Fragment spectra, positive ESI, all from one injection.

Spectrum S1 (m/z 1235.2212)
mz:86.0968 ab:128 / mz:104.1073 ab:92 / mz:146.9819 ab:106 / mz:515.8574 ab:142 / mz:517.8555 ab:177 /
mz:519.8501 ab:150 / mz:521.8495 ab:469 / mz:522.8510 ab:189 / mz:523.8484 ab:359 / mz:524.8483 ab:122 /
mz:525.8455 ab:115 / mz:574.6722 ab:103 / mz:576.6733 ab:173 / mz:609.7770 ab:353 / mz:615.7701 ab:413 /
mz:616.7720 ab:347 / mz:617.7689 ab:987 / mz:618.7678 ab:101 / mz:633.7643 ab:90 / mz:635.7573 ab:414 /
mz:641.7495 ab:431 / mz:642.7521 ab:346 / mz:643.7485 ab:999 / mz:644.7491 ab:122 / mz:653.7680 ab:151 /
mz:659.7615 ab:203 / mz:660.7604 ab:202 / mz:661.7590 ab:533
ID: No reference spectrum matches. No confident formula. Fragments with one fitting formula: 104.1073 C5H14NO+, 86.0968 C5H12N+. Eluted at 58.3 min.

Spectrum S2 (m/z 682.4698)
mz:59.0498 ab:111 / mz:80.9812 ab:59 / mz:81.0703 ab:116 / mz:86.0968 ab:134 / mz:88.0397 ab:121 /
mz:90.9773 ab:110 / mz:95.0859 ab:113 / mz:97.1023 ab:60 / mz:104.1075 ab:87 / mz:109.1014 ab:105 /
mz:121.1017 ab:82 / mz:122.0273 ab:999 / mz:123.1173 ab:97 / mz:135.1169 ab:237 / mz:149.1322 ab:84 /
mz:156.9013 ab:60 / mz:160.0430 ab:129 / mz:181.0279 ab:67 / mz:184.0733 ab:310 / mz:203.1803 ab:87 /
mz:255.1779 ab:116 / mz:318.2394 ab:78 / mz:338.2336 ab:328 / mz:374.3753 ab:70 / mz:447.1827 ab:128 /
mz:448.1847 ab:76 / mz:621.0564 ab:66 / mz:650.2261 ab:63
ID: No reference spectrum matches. Candidate ion formulas, none certain: C38H68NO7S+ 0.36. Fragments with one fitting formula: 135.1169 C10H15+, 123.1173 C9H15+, 121.1017 C9H13+, 109.1014 C8H13+, 104.1075 C5H14NO+, 95.0859 C7H11+, 88.0397 C3H6NO2+, 86.0968 C5H12N+, 81.0703 C6H9+, 59.0498 C3H7O+. Eluted at 58.6 min.

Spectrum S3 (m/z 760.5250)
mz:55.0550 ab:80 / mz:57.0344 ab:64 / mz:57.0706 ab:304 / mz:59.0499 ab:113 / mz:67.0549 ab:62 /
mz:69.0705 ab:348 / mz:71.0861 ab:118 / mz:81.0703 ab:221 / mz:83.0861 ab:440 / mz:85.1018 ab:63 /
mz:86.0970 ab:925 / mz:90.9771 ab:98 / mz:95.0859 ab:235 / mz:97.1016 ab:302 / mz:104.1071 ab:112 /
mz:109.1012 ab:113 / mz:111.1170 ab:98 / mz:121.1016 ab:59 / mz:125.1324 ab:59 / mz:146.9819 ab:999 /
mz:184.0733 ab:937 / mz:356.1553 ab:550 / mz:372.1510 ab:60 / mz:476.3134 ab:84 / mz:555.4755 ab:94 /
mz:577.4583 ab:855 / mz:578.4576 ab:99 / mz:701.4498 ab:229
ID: Ion formula probably C42H76NNaO7P+. Class: Glycerophospholipids. Eluted at 58.7 min.
Assigned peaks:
55.0550 C4H7+
57.0344 C3H5O+
57.0706 C4H9+
59.0499 C3H7O+
67.0549 C5H7+
69.0705 C5H9+
71.0861 C5H11+
81.0703 C6H9+
83.0861 C6H11+
85.1018 C6H13+
86.0970 C5H12N+
95.0859 C7H11+
97.1016 C7H13+
104.1071 C5H14NO+
109.1012 C8H13+
111.1170 C8H15+
121.1016 C9H13+
125.1324 C9H17+
146.9819 C2H5NaO4P+
476.3134 C22H48NNaO6P+
555.4755 C35H64NaO3+

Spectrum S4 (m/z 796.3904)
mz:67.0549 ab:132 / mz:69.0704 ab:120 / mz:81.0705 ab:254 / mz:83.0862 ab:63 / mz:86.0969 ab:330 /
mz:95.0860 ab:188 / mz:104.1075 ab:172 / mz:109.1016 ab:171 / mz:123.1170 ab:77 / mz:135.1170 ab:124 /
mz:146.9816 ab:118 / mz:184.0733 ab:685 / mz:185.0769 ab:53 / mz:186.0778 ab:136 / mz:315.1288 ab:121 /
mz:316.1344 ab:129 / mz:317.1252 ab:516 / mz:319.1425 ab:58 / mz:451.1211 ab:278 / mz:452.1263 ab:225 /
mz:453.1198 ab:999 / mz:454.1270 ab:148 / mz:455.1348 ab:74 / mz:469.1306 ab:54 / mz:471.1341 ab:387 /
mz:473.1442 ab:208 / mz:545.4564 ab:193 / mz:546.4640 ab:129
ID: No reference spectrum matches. No confident formula. Fragments with one fitting formula: 135.1170 C10H15+, 123.1170 C9H15+, 109.1016 C8H13+, 104.1075 C5H14NO+, 95.0860 C7H11+, 86.0969 C5H12N+, 83.0862 C6H11+, 81.0705 C6H9+, 69.0704 C5H9+, 67.0549 C5H7+. Often a marker: 104.1075 (choline); isomers are possible. Eluted at 59.2 min.

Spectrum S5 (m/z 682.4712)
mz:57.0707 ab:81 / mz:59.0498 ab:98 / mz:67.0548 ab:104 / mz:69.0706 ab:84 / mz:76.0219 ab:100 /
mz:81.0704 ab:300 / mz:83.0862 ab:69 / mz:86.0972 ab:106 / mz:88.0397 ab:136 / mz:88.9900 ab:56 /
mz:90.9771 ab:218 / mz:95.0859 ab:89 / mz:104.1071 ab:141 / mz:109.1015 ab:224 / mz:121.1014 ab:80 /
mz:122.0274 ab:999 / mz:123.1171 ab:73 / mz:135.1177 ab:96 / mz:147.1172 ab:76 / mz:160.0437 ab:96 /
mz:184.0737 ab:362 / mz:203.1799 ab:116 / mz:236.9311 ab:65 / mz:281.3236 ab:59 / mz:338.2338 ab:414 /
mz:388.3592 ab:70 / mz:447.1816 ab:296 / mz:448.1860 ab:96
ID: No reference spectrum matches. Candidate ion formulas, none certain: C38H68NO7S+ 0.75. If right, neutral C38H67NO7S, [M+H]+. If C38H68NO7S+: assigned ions: 388.3592 C26H46NO+, 338.2338 C19H32NO4+, 203.1799 C15H23+, 160.0437 C6H10NO2S+, 147.1172 C11H15+, 135.1177 C10H15+, 123.1171 C9H15+, 122.0274 C3H8NO2S+, 121.1014 C9H13+, 109.1015 C8H13+, 104.1071 C5H14NO+, 95.0859 C7H11+, 88.0397 C3H6NO2+, 86.0972 C5H12N+, 83.0862 C6H11+, 81.0704 C6H9+, 76.0219 C2H6NS+, 69.0706 C5H9+, 67.0548 C5H7+, 59.0498 C3H7O+, 57.0707 C4H9+. Eluted at 59.4 min.

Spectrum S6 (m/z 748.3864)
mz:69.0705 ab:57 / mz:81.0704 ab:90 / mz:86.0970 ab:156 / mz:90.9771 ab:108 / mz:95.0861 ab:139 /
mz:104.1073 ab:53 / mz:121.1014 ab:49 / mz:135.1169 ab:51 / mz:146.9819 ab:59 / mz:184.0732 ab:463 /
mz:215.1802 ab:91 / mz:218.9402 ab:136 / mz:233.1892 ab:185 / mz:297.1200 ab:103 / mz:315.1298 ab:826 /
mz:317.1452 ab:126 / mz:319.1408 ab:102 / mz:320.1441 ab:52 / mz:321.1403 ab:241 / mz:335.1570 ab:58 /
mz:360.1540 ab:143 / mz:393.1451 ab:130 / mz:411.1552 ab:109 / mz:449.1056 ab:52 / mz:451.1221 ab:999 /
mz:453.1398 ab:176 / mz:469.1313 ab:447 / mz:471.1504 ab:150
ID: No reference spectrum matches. No confident formula. Fragments with one fitting formula: 135.1169 C10H15+, 104.1073 C5H14NO+, 95.0861 C7H11+, 86.0970 C5H12N+, 81.0704 C6H9+, 69.0705 C5H9+. Eluted at 59.7 min.

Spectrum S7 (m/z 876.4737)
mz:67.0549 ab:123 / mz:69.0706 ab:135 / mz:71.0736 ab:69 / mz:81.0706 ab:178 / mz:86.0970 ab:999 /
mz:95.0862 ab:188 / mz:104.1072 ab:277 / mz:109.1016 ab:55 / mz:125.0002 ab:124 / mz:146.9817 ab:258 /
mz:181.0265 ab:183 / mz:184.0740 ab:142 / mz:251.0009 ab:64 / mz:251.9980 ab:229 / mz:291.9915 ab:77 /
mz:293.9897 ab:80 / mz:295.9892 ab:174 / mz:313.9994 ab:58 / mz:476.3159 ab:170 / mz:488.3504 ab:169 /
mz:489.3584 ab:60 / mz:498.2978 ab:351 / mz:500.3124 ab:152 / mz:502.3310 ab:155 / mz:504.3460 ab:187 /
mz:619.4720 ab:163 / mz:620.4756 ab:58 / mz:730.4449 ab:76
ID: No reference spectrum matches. No confident formula. Fragments with one fitting formula: 109.1016 C8H13+, 104.1072 C5H14NO+, 95.0862 C7H11+, 86.0970 C5H12N+, 81.0706 C6H9+, 69.0706 C5H9+, 67.0549 C5H7+. Often a marker: 104.1072 (choline); isomers are possible. Eluted at 60.0 min.

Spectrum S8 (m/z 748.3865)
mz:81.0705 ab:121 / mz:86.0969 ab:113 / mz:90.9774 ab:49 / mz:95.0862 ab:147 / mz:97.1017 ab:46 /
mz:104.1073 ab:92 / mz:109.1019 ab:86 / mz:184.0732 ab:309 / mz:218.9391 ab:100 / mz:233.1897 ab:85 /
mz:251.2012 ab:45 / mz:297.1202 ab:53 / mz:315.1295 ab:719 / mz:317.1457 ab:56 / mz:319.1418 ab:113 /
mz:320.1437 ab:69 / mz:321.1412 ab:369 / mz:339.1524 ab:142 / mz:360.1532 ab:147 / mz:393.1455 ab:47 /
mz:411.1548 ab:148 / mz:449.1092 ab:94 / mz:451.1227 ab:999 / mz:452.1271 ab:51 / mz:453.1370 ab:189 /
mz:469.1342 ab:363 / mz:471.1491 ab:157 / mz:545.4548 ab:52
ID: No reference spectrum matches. No confident formula. Fragments with one fitting formula: 109.1019 C8H13+, 104.1073 C5H14NO+, 95.0862 C7H11+, 86.0969 C5H12N+, 81.0705 C6H9+. Eluted at 60.1 min.

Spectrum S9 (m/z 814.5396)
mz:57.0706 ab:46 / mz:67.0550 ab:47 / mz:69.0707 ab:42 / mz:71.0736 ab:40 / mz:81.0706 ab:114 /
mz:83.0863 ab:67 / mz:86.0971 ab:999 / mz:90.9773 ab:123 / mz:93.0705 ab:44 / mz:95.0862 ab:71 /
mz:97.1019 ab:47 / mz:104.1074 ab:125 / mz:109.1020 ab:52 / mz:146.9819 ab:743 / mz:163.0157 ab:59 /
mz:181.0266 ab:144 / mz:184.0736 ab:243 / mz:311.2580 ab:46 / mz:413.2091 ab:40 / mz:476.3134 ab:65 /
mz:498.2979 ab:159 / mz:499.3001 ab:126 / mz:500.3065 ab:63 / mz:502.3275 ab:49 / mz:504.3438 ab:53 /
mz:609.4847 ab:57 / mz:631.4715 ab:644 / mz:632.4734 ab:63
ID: Ion formula probably C45H78NNaO8P+. Eluted at 60.2 min.
Assigned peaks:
57.0706 C4H9+
67.0550 C5H7+
69.0707 C5H9+
81.0706 C6H9+
83.0863 C6H11+
86.0971 C5H12N+
93.0705 C7H9+
95.0862 C7H11+
97.1019 C7H13+
104.1074 C5H14NO+
109.1020 C8H13+
146.9819 C2H5NaO4P+
476.3134 C22H48NNaO6P+
498.2979 C24H46NNaO6P+
499.3001 C30H44O4P+
502.3275 C24H50NNaO6P+
504.3438 C24H52NNaO6P+

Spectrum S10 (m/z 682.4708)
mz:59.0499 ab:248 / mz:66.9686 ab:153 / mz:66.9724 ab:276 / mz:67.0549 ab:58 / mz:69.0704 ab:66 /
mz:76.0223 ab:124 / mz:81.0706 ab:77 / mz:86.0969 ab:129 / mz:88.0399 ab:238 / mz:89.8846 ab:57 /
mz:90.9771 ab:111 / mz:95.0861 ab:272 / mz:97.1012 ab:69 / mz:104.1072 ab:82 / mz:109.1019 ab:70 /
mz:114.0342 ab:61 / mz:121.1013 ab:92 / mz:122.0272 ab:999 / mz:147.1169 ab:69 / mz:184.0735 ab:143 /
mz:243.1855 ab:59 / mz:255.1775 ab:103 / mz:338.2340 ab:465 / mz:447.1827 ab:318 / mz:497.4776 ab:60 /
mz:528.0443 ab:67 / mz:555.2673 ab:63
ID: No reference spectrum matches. No confident formula. Fragments with one fitting formula: 147.1169 C11H15+, 121.1013 C9H13+, 109.1019 C8H13+, 104.1072 C5H14NO+, 97.1012 C7H13+, 95.0861 C7H11+, 88.0399 C3H6NO2+, 86.0969 C5H12N+, 81.0706 C6H9+, 69.0704 C5H9+, 67.0549 C5H7+, 59.0499 C3H7O+. Eluted at 60.3 min.

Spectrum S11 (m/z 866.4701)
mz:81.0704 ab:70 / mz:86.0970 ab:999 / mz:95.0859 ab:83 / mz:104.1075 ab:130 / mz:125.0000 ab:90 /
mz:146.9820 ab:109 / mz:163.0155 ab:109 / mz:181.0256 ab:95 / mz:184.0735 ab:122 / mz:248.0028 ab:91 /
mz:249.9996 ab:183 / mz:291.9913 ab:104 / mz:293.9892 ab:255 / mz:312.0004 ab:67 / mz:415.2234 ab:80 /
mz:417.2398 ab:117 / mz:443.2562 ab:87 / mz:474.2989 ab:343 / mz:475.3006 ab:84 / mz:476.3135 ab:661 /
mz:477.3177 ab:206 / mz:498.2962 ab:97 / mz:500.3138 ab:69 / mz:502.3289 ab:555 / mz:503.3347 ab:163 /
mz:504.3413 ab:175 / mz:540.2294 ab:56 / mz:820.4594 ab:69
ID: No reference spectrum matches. No confident formula. Fragments with one fitting formula: 104.1075 C5H14NO+, 95.0859 C7H11+, 86.0970 C5H12N+, 81.0704 C6H9+. Eluted at 60.3 min.

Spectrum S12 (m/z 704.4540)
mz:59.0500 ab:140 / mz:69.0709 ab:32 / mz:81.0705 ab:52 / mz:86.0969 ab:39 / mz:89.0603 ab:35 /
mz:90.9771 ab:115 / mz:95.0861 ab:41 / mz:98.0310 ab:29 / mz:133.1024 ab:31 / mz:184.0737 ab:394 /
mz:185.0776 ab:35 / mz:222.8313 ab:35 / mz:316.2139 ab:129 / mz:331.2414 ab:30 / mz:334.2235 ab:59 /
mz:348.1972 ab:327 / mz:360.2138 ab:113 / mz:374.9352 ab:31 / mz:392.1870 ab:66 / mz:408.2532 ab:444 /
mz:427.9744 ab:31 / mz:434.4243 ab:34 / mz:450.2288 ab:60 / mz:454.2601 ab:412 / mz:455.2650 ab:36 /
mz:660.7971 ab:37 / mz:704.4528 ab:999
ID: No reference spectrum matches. No confident formula. Fragments with one fitting formula: 95.0861 C7H11+, 89.0603 C4H9O2+, 86.0969 C5H12N+, 81.0705 C6H9+. Eluted at 60.4 min.

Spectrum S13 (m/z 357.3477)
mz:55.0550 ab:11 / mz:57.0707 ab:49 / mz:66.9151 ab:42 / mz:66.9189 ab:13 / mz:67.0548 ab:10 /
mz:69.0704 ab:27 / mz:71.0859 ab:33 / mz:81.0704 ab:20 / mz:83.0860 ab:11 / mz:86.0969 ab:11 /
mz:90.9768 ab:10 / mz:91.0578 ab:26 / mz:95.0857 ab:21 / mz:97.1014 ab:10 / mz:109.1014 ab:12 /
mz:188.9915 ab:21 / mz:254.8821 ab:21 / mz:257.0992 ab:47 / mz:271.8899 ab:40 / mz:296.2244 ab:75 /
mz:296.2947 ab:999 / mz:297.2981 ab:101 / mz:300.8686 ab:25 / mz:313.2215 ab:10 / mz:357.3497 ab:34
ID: Ion formula probably C21H45N2O2+. Eluted at 60.8 min.

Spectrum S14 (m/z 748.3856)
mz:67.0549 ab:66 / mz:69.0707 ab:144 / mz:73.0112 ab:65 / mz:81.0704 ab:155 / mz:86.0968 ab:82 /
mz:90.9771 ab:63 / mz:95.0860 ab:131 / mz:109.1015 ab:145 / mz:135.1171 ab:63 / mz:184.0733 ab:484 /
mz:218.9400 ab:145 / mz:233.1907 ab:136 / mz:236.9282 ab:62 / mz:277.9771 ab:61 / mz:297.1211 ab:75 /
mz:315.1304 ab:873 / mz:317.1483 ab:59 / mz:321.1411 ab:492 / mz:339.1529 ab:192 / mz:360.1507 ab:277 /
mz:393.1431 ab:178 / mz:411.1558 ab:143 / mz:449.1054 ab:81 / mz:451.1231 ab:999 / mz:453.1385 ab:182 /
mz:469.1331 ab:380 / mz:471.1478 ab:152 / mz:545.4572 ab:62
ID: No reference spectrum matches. Candidate ion formulas, none certain: C30H64NNaO16P+ 0.09. Fragments with one fitting formula: 135.1171 C10H15+, 109.1015 C8H13+, 95.0860 C7H11+, 86.0968 C5H12N+, 81.0704 C6H9+, 69.0707 C5H9+, 67.0549 C5H7+. Eluted at 60.9 min.

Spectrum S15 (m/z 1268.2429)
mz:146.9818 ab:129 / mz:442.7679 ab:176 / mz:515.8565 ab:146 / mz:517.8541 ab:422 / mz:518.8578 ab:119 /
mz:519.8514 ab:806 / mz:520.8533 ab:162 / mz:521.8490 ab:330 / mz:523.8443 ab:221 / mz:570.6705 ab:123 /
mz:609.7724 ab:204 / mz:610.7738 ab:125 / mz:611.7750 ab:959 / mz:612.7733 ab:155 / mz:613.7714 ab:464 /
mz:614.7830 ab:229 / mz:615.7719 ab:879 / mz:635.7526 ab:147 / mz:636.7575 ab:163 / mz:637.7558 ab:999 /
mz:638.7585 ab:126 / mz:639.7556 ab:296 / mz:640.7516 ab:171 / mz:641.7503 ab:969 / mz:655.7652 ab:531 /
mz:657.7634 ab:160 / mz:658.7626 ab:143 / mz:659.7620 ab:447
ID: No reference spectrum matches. No confident formula. Eluted at 61.1 min.

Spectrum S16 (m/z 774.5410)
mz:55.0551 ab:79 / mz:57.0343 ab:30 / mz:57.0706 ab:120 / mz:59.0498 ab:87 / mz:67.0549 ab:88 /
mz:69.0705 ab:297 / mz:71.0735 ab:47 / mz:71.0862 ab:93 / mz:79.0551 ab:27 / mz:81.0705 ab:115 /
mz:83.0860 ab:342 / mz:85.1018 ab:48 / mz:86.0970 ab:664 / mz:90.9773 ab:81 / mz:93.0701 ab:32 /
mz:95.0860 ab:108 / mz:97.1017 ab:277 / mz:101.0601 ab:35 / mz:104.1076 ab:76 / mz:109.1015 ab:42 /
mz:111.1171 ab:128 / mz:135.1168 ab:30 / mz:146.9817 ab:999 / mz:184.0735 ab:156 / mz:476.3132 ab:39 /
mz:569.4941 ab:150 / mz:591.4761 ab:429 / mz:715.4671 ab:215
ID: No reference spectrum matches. No confident formula. Fragments with one fitting formula: 111.1171 C8H15+, 104.1076 C5H14NO+, 97.1017 C7H13+, 95.0860 C7H11+, 86.0970 C5H12N+, 83.0860 C6H11+, 81.0705 C6H9+, 71.0862 C5H11+, 69.0705 C5H9+, 67.0549 C5H7+, 59.0498 C3H7O+, 57.0706 C4H9+. Eluted at 61.2 min.

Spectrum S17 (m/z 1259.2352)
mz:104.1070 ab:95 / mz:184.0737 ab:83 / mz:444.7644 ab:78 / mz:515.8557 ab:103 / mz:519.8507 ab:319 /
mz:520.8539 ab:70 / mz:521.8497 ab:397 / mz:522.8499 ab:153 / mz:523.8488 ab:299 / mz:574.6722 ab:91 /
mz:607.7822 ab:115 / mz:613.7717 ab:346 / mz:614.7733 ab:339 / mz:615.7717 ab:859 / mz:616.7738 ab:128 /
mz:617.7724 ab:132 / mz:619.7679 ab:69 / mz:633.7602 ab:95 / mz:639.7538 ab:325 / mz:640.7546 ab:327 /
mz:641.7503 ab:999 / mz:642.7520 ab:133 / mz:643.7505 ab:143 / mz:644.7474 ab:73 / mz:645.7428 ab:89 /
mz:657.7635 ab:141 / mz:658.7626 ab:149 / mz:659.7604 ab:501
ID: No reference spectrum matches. No confident formula. Fragments with one fitting formula: 104.1070 C5H14NO+. Eluted at 61.4 min.

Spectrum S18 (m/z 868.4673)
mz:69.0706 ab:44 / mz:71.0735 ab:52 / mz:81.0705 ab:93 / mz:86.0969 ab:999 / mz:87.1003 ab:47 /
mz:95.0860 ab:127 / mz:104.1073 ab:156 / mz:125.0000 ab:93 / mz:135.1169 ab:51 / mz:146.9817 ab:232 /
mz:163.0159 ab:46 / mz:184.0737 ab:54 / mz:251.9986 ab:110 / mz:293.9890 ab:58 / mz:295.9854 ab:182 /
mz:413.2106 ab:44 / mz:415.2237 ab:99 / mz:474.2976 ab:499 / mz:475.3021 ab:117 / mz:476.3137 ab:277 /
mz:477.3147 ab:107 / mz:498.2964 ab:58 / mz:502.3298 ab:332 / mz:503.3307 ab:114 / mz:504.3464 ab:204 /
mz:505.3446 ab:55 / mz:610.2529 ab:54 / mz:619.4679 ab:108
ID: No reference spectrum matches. No confident formula. Fragments with one fitting formula: 135.1169 C10H15+, 104.1073 C5H14NO+, 95.0860 C7H11+, 86.0969 C5H12N+, 81.0705 C6H9+. Often a marker: 104.1073 (choline); isomers are possible. Eluted at 61.8 min.

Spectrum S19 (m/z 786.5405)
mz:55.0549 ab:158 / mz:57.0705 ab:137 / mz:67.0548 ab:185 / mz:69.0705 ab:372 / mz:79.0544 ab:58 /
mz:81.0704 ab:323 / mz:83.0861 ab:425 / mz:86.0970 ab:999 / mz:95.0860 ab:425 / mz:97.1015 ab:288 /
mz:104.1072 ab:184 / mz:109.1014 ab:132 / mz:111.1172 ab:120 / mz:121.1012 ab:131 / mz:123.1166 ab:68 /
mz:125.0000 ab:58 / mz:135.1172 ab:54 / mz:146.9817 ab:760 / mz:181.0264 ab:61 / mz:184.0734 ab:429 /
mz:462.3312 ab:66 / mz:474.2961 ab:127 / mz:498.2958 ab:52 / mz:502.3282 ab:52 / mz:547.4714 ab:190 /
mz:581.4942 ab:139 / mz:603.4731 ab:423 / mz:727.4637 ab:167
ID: Ion formula probably C44H78NNaO7P+. Eluted at 61.8 min.
Assigned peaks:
55.0549 C4H7+
57.0705 C4H9+
67.0548 C5H7+
69.0705 C5H9+
79.0544 C6H7+
81.0704 C6H9+
83.0861 C6H11+
86.0970 C5H12N+
95.0860 C7H11+
97.1015 C7H13+
104.1072 C5H14NO+
109.1014 C8H13+
111.1172 C8H15+
121.1012 C9H13+
123.1166 C9H15+
135.1172 C10H15+
146.9817 C2H5NaO4P+
474.2961 C22H46NNaO6P+
498.2958 C24H46NNaO6P+
502.3282 C24H50NNaO6P+
547.4714 C33H64NaO4+

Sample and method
Organism: Bathymodiolus childressi
MS platform: Q Exactive
Preparation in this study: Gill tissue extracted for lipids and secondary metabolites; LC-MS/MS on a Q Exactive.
Material: gill tissue
Title: Bathymodiolus comp
MassIVE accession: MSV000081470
